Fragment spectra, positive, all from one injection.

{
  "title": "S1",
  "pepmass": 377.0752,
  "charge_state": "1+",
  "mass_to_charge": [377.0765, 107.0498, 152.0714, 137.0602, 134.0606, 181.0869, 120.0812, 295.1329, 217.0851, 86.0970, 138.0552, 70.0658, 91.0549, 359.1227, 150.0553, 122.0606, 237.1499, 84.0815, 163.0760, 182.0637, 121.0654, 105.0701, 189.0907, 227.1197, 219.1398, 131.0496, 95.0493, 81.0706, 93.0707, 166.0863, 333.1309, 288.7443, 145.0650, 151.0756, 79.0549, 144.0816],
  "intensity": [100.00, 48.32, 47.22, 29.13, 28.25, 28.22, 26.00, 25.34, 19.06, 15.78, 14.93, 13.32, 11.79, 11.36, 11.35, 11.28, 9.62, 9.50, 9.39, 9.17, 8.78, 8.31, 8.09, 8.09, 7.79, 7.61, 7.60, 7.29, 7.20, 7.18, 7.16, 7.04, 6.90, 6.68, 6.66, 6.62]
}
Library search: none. Ranked ion formulas (unconfirmed): C13H18N2O9P+ (73% of fragment height). Fragments with one fitting formula: 152.0714 C8H10NO2+, 150.0553 C8H8NO2+, 144.0816 C10H10N+, 122.0606 C7H8NO+, 121.0654 C8H9O+, 120.0812 C8H10N+, 107.0498 C7H7O+, 105.0701 C8H9+, 95.0493 C6H7O+, 93.0707 C7H9+, 91.0549 C7H7+, 86.0970 C5H12N+, 84.0815 C5H10N+, 81.0706 C6H9+, 79.0549 C6H7+, 70.0658 C4H8N+. Possible markers: 120.0812 (phenylalanine immonium), 91.0549 (benzyl or tropylium), 86.0970 (leucine or isoleucine immonium). It comes off at 397 s.

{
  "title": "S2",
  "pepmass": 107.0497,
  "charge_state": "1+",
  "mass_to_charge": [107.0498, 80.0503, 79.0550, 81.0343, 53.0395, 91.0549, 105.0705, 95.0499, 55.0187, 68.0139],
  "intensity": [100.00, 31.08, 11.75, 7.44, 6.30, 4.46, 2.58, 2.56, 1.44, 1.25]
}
Composition C7H7O+; not identified further. It comes off at 401 s.

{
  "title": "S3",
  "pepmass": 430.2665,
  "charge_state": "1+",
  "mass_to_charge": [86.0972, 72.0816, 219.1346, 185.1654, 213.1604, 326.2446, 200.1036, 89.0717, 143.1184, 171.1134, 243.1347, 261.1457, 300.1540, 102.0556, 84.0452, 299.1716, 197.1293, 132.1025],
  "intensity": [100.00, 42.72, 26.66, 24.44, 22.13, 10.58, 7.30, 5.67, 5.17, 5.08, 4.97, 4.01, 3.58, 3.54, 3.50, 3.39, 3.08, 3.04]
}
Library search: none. Ranked ion formulas (unconfirmed): C19H36N5O6+ (94% of fragment height). Fragments with one fitting formula: 171.1134 C8H15N2O2+, 143.1184 C7H15N2O+, 89.0717 C3H9N2O+, 86.0972 C5H12N+, 72.0816 C4H10N+. Possible markers: 86.0972 (leucine or isoleucine immonium). It comes off at 396 s.

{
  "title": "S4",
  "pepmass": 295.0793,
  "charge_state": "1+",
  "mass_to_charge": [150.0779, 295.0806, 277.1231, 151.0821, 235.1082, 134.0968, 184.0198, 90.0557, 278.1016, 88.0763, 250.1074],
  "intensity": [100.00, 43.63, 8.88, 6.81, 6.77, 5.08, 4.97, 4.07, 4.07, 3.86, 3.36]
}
Composition C12H16NaO7+; not identified further. Another ion of the same compound would help confirm this. Much of the strong signal is not assigned to this ion. It comes off at 395 s.

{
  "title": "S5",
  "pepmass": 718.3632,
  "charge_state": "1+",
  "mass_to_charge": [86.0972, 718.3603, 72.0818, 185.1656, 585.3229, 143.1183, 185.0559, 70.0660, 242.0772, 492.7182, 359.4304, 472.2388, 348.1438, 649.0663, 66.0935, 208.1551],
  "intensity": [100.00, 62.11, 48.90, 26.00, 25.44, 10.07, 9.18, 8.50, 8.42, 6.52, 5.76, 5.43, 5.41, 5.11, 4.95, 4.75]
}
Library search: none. No formula scored well. Fragments with one fitting formula: 143.1183 C7H15N2O+, 86.0972 C5H12N+, 70.0660 C4H8N+. Possible markers: 86.0972 (leucine or isoleucine immonium). It comes off at 400 s.

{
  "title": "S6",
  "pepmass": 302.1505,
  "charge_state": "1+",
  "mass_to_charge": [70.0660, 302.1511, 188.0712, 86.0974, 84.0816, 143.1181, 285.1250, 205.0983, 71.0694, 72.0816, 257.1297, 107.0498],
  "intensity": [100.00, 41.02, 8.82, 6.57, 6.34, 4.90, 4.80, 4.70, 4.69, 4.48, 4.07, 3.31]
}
[M+H]+ of C16H19N3O3; a weak lead is prolyltryptophan, O=C(O)C(Cc1c[nH]c2ccccc12)NC(=O)C1CCCN1 or something close to it. Confidence 0.52. It comes off at 396 s.
Assigned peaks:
  302.1511 precursor
  285.1250 C16H17N2O3+ (loss of NH3)
  257.1297 C15H17N2O2+ (loss of CH3NO)
  205.0983 C11H13N2O2+ (loss of C5H7NO)
  188.0712 C11H10NO2+
  143.1181 C7H15N2O+
  86.0974 C5H12N+
  84.0816 C5H10N+
  72.0816 C4H10N+
  70.0660 C4H8N+
Candidates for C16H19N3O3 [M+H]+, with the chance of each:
  prolyltryptophan, O=C(O)C(Cc1c[nH]c2ccccc12)NC(=O)C1CCCN1, p=0.29
  something else, p=0.71

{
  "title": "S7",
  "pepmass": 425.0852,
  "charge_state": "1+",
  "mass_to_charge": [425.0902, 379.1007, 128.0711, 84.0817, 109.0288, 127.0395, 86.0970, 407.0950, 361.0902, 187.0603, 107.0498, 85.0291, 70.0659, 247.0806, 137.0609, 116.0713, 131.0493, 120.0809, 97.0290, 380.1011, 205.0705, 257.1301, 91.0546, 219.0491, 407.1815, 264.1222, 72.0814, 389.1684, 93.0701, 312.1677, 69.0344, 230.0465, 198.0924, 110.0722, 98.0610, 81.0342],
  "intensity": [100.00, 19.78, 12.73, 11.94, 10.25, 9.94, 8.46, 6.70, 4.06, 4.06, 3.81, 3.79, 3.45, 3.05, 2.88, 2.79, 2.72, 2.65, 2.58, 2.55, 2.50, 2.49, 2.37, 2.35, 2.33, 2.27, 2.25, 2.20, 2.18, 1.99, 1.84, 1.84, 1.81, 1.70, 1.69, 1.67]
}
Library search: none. No formula scored well. Fragments with one fitting formula: 137.0609 C8H9O2+, 128.0711 C6H10NO2+, 127.0395 C6H7O3+, 120.0809 C8H10N+, 116.0713 C5H10NO2+, 110.0722 C5H8N3+, 109.0288 C6H5O2+, 107.0498 C7H7O+, 98.0610 C5H8NO+, 97.0290 C5H5O2+, 93.0701 C7H9+, 91.0546 C7H7+, 86.0970 C5H12N+, 85.0291 C4H5O2+, 84.0817 C5H10N+, 81.0342 C5H5O+, 72.0814 C4H10N+, 70.0659 C4H8N+. Possible markers: 86.0970 (leucine or isoleucine immonium), 84.0817 (lysine or pipecolate immonium), 70.0659 (proline immonium). It comes off at 399 s.

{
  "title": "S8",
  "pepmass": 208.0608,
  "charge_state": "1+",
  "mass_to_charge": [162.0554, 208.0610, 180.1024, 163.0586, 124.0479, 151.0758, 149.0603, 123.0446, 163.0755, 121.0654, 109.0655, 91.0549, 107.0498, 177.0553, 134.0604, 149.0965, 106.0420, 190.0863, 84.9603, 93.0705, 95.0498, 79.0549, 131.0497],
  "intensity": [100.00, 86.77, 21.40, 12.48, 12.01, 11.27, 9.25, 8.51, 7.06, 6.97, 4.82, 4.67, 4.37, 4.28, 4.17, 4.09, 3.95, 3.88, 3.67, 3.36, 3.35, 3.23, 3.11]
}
Likely formula C10H9NO4 ([M+H]+, ion C10H10NO4+). Confidence 0.79. It comes off at 399 s.
Assigned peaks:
  208.0610 precursor
  162.0554 C9H8NO2+ (loss of CH2O2)
  149.0603 C9H9O2+ (loss of CHNO2)
  134.0604 C8H8NO+ (loss of C2H2O3)
  123.0446 C7H7O2+ (loss of C3H3NO2)
  121.0654 C8H9O+ (loss of C2HNO3)
  109.0655 C7H9O+ (loss of C3HNO3)
  107.0498 C7H7O+
  91.0549 C7H7+

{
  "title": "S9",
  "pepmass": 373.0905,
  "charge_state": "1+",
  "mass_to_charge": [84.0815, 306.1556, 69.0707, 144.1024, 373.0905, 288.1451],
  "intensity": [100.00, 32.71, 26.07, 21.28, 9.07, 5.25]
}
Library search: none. No formula scored well. Fragments with one fitting formula: 144.1024 C7H14NO2+, 84.0815 C5H10N+, 69.0707 C5H9+. Possible markers: 84.0815 (lysine or pipecolate immonium). It comes off at 397 s.

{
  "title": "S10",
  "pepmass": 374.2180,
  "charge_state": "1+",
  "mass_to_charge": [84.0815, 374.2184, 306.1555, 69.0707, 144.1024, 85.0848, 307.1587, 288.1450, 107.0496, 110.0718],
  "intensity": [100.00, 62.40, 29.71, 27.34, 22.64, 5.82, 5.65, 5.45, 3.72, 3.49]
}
Ion formula probably C18H32NO7+. Confidence 0.66. It comes off at 398 s.
Assigned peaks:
  374.2184 precursor
  306.1555 C13H24NO7+ (loss of C5H8)
  288.1450 C13H22NO6+ (loss of C5H10O)
  144.1024 C7H14NO2+
  84.0815 C5H10N+
  69.0707 C5H9+

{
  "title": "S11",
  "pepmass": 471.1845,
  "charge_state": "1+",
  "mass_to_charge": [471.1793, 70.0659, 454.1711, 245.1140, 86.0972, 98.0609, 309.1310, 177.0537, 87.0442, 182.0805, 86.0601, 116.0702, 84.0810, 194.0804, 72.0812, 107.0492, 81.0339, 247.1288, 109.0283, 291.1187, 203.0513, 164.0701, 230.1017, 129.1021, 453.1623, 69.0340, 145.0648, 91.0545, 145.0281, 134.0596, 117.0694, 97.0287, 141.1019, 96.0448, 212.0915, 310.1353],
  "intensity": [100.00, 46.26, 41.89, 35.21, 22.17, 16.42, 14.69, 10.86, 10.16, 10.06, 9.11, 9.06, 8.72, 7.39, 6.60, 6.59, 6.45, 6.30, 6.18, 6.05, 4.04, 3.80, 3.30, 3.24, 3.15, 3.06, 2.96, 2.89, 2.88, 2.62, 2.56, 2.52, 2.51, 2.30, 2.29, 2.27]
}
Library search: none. No formula scored well. Fragments with one fitting formula: 107.0492 C7H7O+, 98.0609 C5H8NO+, 97.0287 C5H5O2+, 91.0545 C7H7+, 87.0442 C4H7O2+, 86.0972 C5H12N+, 86.0601 C4H8NO+, 84.0810 C5H10N+, 81.0339 C5H5O+, 72.0812 C4H10N+, 70.0659 C4H8N+, 69.0340 C4H5O+. Possible markers: 86.0972 (leucine or isoleucine immonium), 84.0810 (lysine or pipecolate immonium), 70.0659 (proline immonium). It comes off at 396 s.

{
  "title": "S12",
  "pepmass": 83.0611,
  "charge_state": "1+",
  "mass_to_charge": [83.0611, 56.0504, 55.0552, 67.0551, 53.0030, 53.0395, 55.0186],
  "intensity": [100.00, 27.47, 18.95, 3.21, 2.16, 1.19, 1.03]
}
Ion formula probably C4H7N2+. Confidence 0.83. It comes off at 397 s.
Assigned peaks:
  83.0611 precursor
  56.0504 C3H6N+ (loss of HCN)
Candidates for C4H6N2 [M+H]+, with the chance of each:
  Fomepizole, Cc1cn[nH]c1, p=0.09
  4-methylimidazole, Cc1cnc[nH]1, p=0.07
  1-Methylimidazole, Cn1ccnc1, p=0.05
  2-Methylimidazole, Cc1ncc[nH]1, p=0.04
  something else, p=0.75

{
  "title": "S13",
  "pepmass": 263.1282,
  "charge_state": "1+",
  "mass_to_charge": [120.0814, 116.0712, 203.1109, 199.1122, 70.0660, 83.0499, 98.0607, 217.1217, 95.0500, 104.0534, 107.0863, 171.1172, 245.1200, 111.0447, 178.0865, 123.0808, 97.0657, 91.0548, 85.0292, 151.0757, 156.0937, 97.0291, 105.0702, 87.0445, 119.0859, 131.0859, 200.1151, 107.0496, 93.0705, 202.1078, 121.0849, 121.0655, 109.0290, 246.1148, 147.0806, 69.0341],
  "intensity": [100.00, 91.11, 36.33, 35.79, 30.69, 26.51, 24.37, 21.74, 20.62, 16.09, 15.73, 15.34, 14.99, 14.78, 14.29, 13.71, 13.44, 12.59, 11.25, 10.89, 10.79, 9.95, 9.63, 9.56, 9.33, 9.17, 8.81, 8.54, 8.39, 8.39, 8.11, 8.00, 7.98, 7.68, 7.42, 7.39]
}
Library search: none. No formula scored well. Neutral losses: CH2O2 + H2O to 199.1122. Fragments with one fitting formula: 171.1172 C13H15+, 131.0859 C10H11+, 123.0808 C8H11O+, 121.0655 C8H9O+, 120.0814 C8H10N+, 119.0859 C9H11+, 116.0712 C5H10NO2+, 111.0447 C6H7O2+, 109.0290 C6H5O2+, 107.0863 C8H11+, 107.0496 C7H7O+, 105.0702 C8H9+, 98.0607 C5H8NO+, 97.0657 C6H9O+, 97.0291 C5H5O2+, 95.0500 C6H7O+, 93.0705 C7H9+, 91.0548 C7H7+, 87.0445 C4H7O2+, 85.0292 C4H5O2+, 83.0499 C5H7O+, 70.0660 C4H8N+, 69.0341 C4H5O+. Possible markers: 120.0814 (phenylalanine immonium), 70.0660 (proline immonium). It comes off at 397 s.

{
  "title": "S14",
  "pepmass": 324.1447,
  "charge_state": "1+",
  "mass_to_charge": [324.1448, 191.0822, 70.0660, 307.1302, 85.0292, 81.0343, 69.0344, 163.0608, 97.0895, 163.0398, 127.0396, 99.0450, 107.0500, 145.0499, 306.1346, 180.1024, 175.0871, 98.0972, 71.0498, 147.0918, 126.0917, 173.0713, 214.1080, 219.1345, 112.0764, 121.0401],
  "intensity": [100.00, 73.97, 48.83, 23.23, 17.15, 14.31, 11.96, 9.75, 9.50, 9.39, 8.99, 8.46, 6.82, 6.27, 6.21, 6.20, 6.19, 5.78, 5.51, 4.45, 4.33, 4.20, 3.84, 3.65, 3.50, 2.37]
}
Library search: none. No formula scored well. Fragments with one fitting formula: 163.0608 C6H11O5+, 127.0396 C6H7O3+, 126.0917 C7H12NO+, 107.0500 C7H7O+, 99.0450 C5H7O2+, 98.0972 C6H12N+, 85.0292 C4H5O2+, 81.0343 C5H5O+, 71.0498 C4H7O+, 70.0660 C4H8N+, 69.0344 C4H5O+. Possible markers: 70.0660 (proline immonium). It comes off at 399 s.

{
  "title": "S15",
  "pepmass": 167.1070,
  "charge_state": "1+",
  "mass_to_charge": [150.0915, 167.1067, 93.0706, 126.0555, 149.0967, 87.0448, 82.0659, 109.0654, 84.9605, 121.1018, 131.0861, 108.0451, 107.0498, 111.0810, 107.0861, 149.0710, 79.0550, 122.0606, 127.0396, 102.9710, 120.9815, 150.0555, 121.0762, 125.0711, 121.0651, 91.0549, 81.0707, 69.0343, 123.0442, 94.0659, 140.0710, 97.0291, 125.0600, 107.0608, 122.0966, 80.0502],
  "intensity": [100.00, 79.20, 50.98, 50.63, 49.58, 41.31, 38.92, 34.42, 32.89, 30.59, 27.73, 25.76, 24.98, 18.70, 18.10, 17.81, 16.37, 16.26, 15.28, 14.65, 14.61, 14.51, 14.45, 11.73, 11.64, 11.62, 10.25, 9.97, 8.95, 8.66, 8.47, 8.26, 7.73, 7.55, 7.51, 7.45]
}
Composition C10H15O2+; not identified further. It comes off at 395 s.

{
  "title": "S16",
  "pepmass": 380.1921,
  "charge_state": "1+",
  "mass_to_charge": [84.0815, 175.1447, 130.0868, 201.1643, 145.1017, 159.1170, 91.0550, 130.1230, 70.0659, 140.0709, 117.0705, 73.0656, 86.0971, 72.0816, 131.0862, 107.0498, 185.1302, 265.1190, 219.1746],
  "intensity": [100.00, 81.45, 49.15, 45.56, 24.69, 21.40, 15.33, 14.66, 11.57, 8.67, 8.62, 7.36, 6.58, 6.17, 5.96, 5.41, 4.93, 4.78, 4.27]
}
Ion formula probably C16H30NO9+. Another ion of the same compound would help confirm this. Confidence 0.82. It comes off at 400 s.
Assigned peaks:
  219.1746 C15H23O+
  201.1643 C15H21+
  159.1170 C12H15+
  145.1017 C11H13+
  140.0709 C7H10NO2+
  131.0862 C10H11+
  130.1230 C7H16NO+
  130.0868 C6H12NO2+
  117.0705 C9H9+
  107.0498 C7H7O+
  91.0550 C7H7+
  86.0971 C5H12N+
  84.0815 C5H10N+
  73.0656 C4H9O+
  72.0816 C4H10N+
  70.0659 C4H8N+

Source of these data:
Organism: Cyrtopodium glutiniferum
Acquired on: Q Exactive Plus
Preparation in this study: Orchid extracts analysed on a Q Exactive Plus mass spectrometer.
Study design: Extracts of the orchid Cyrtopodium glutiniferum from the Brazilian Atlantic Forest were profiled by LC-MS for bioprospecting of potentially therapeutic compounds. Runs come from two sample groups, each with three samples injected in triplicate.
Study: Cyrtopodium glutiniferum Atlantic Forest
